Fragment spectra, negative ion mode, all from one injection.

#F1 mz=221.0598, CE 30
85.0919=0.089
95.9052=0.091
108.8660=0.090
120.0118=0.622 <C3H6NO2S->
134.0272=1.000 <C4H8NO2S- (loss of C3H5NO2)>
154.9925=0.127 <C5H3N2O2S- (loss of C2H10O2)>
166.1008=0.088
211.8290=0.119
211.8480=0.097
221.0605=0.340 <precursor>
What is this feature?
[M-H]- of C7H14N2O4S; a weak lead is Cystathionine, NC(CCSCC(N)C(=O)O)C(=O)O or something close to it. Class: Carboxylic acids and derivatives. Estimated probability 0.57. RT = 10.3 min.
Candidates for C7H14N2O4S [M-H]-, with the chance of each: Cystathionine, NC(CCSCC(N)C(=O)O)C(=O)O, p=36% | not listed, p=64%

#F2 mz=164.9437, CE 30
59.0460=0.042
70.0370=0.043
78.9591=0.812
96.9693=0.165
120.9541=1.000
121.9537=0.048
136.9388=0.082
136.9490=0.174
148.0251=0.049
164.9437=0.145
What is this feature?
Likely inorganic or metal-containing ion. Estimated probability 0.80. RT = 10.3 min

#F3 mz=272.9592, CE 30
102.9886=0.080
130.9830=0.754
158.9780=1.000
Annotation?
Likely inorganic or metal-containing ion. Estimated probability 0.80. RT = 10.3 min

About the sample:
Acquired on: Thermo Q Exactive HF hybrid Orbitrap
Run details: run type: pooled QC; chromatography: HILIC; XBridge BEH Amide (100 x 2.1mm,2.5um); material: HEK cells
Data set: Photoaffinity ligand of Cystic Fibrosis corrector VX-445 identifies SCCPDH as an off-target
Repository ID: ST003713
